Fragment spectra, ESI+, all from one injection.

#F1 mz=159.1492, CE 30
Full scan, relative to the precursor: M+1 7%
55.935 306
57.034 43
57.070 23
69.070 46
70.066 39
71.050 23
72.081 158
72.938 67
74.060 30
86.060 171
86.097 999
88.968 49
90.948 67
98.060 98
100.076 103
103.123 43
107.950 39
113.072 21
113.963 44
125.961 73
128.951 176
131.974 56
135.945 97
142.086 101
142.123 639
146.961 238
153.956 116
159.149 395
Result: Likely C3:0 Cadaverine, CCC(=O)NCCCCCN (C8H18N2O, [M+H]+). Confidence 0.82. RT = 1.6 min.
Peak assignments: 159.149 precursor; 142.123 C8H16NO+; 103.123 C5H15N2+ (piece *NCCCCCN); 100.076 C5H10NO+ (piece *CCNC(=O)CC); 86.097 C5H12N+ (piece *CCCCCN); 86.060 C4H8NO+ (piece *CNC(=O)CC); 72.081 C4H10N+ (piece *CCCCN); 69.070 C5H9+; 57.034 C3H5O+
Structure candidates for C8H18N2O [M+H]+, most likely first: C3:0 Cadaverine, CCC(=O)NCCCCCN, p=0.82; other, p=0.18

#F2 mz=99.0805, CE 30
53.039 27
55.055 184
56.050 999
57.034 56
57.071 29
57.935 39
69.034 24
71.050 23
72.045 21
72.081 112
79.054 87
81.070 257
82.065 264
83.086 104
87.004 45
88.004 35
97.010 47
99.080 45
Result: Composition C6H11O+; not identified further. Much of the strong signal is not assigned to this ion. The spectrum may be mixed. RT = 1.8 min

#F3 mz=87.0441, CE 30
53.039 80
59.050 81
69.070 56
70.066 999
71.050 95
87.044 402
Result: By mass alone: 71.050 C4H7O+, 59.050 C3H7O+, 53.039 C4H5+. The spectrum may be mixed. RT = 1.8 min

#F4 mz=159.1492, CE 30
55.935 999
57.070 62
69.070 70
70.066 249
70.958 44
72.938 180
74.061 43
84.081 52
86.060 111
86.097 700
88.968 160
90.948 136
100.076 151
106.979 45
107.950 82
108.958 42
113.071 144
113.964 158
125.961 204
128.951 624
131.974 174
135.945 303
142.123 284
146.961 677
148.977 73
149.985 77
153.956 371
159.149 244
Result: Likely C3:0 Cadaverine, CCC(=O)NCCCCCN (C8H18N2O, [M+H]+). Much of the strong signal is not assigned to this ion. The spectrum may be mixed. RT = 1.9 min

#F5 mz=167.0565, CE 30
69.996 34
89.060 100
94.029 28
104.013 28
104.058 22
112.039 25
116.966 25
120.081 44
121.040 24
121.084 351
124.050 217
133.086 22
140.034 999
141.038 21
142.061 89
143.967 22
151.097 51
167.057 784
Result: Tentative composition C6H7N4O2+. The call may need more than this one scan. The spectrum may be mixed. RT = 1.8 min

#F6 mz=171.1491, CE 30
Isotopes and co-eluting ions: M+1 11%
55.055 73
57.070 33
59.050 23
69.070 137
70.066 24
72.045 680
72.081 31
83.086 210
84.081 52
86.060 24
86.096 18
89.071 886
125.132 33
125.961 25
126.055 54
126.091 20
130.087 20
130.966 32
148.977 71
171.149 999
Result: Likely formula C9H18N2O ([M+H]+, ion C9H19N2O+). Confidence 0.89. RT = 1.5 min.
Peak assignments: 171.149 precursor; 89.071 C3H9N2O+; 84.081 C5H10N+; 83.086 C6H11+; 72.045 C3H6NO+; 69.070 C5H9+; 55.055 C4H7+
Structure candidates for C9H18N2O [M+H]+, most likely first: 3-Cyclohexyl-1,1-dimethylurea, CN(C)C(=O)NC1CCCCC1, p=0.28; other, p=0.72

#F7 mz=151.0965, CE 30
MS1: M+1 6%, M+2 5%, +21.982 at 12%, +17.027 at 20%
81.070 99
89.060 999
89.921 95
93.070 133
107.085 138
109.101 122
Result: Likely Triethylene glycol, OCCOCCOCCO (C6H14O4, [M+H]+). Confidence 0.73. RT = 1.9 min.
Peak assignments: 89.060 C4H9O2+ (piece *CCOCCO)
Structure candidates for C6H14O4 [M+H]+, most likely first: Triethylene glycol, OCCOCCOCCO, p=0.73; other, p=0.27

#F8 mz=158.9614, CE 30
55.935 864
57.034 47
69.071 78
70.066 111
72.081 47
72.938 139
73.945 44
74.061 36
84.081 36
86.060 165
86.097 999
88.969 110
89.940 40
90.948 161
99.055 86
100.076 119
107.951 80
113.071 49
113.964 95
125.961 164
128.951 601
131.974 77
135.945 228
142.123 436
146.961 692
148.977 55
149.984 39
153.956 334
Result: Reads as inorganic or metal-containing ion. Confidence 0.80. The spectrum may be mixed. RT = 1.8 min

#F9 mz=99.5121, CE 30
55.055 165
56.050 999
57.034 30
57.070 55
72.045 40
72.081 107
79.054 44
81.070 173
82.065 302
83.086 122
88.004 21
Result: Unassigned. The spectrum may be mixed. RT = 1.7 min

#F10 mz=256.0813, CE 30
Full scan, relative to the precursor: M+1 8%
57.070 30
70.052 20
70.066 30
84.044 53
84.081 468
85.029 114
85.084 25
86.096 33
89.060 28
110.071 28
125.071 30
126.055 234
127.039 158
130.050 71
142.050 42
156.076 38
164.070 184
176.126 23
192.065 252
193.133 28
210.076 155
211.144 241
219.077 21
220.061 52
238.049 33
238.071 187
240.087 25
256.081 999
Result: Likely formula C11H13NO6 ([M+H]+, ion C11H14NO6+). Confidence 0.82. RT = 1.7 min.
Peak assignments: 256.081 precursor; 238.071 C11H12NO5+; 220.061 C11H10NO4+; 210.076 C10H12NO4+; 192.065 C10H10NO3+; 164.070 C9H10NO2+; 142.050 C6H8NO3+; 130.050 C5H8NO3+; 127.039 C6H7O3+; 126.055 C6H8NO2+; 89.060 C4H9O2+; 85.029 C4H5O2+; 84.081 C5H10N+; 84.044 C4H6NO+; 70.066 C4H8N+; 57.070 C4H9+

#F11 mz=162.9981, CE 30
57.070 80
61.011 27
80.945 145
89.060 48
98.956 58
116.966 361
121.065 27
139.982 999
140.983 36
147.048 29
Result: Reads as inorganic or metal-containing ion. Confidence 0.80. The spectrum may be mixed. RT = 1.7 min

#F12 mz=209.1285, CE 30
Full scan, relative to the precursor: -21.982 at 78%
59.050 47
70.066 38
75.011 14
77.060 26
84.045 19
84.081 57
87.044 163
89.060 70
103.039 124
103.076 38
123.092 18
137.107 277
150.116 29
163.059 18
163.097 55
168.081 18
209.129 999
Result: By mass alone: 137.107 C8H13N2+, 123.092 C7H11N2+, 103.076 C5H11O2+, 89.060 C4H9O2+, 87.044 C4H7O2+, 84.081 C5H10N+, 84.045 C4H6NO+, 77.060 C3H9O2+, 70.066 C4H8N+, 59.050 C3H7O+. Possible markers: 89.060 (polyethylene glycol unit), 84.081 (lysine or pipecolate immonium). RT = 1.9 min

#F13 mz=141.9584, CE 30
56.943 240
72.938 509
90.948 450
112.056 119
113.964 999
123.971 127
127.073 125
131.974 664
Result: Reads as inorganic or metal-containing ion. Confidence 0.80. RT = 1.6 min

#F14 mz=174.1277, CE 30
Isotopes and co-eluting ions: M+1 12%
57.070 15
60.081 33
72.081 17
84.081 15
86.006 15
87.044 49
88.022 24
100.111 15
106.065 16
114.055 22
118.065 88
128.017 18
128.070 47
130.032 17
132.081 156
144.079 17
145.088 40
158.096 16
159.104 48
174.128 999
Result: Tentatively 2,2,4-Trimethyl-1,2-dihydroquinoline, CC1=CC(C)(C)Nc2ccccc21 (C12H15N, [M+H]+). Class: Quinolines and derivatives. Confidence 0.63. RT = 1.9 min.
Peak assignments: 174.128 precursor; 159.104 C11H13N+•; 158.096 C11H12N+; 145.088 C10H11N+•; 132.081 C9H10N+; 118.065 C8H8N+; 106.065 C7H8N+; 84.081 C5H10N+; 72.081 C4H10N+; 60.081 C3H10N+; 57.070 C4H9+
Structure candidates for C12H15N [M+H]+, most likely first: 2,2,4-Trimethyl-1,2-dihydroquinoline, CC1=CC(C)(C)Nc2ccccc21, p=0.63; other, p=0.37

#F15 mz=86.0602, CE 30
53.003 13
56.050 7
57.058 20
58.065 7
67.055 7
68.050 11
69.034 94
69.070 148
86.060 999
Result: Likely formula C4H7NO ([M+H]+, ion C4H8NO+). The spectrum may be mixed. RT = 1.7 min

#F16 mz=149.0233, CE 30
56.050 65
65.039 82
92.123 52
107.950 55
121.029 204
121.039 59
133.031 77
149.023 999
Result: Composition C8H5O3+; not identified further. The spectrum may be mixed. RT = 1.9 min

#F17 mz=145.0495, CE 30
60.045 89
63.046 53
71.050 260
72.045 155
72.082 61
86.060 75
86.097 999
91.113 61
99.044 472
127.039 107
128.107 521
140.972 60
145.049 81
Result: Precursor loses CH2O2 to 99.044. By mass alone: 127.039 C6H7O3+, 99.044 C5H7O2+, 72.045 C3H6NO+, 71.050 C4H7O+. The spectrum may be mixed. RT = 1.8 min

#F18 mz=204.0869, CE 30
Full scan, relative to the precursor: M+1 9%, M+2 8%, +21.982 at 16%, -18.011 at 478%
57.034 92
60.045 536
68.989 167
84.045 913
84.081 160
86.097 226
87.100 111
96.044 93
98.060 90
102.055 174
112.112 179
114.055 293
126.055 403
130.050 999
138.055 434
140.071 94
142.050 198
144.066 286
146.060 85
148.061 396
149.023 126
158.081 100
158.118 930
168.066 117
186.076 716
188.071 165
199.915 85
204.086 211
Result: [M+H]+ of C8H13NO5; a weak lead is 2-(propanoylamino)pentanedioic acid, CCC(=O)NC(CCC(=O)O)C(=O)O or something close to it. Class: Carboxylic acids and derivatives. Confidence 0.56. RT = 1.9 min.
Peak assignments: 204.086 precursor; 186.076 C8H12NO4+; 168.066 C8H10NO3+; 158.081 C7H12NO3+; 148.061 C5H10NO4+; 144.066 C6H10NO3+; 142.050 C6H8NO3+; 140.071 C7H10NO2+; 138.055 C7H8NO2+; 130.050 C5H8NO3+; 126.055 C6H8NO2+; 114.055 C5H8NO2+; 102.055 C4H8NO2+; 98.060 C5H8NO+; 96.044 C5H6NO+; 86.097 C5H12N+; 84.081 C5H10N+; 84.045 C4H6NO+; 60.045 C2H6NO+; 57.034 C3H5O+
Structure candidates for C8H13NO5 [M+H]+, most likely first: 2-(propanoylamino)pentanedioic acid, CCC(=O)NC(CCC(=O)O)C(=O)O, p=0.40; other, p=0.60

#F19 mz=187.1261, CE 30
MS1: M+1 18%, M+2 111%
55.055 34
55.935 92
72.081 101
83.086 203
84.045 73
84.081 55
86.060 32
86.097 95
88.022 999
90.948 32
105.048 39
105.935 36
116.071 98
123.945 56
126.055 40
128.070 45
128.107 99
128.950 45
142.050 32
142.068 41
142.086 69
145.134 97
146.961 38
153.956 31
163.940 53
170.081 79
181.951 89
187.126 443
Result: [M+H]+ of C9H18N2S; a weak lead is 3-cyclohexyl-1,1-dimethylthiourea, CN(C)C(=S)NC1CCCCC1 or something close to it. Confidence 0.52. RT = 1.5 min.
Peak assignments: 187.126 precursor; 142.068 C7H12NS+; 88.022 C3H6NS+; 86.097 C5H12N+; 84.081 C5H10N+; 83.086 C6H11+; 72.081 C4H10N+
Structure candidates for C9H18N2S [M+H]+, most likely first: 3-cyclohexyl-1,1-dimethylthiourea, CN(C)C(=S)NC1CCCCC1, p=0.33; other, p=0.67

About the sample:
Acquired on: Thermo Scientific Q Exactive Plus
Repository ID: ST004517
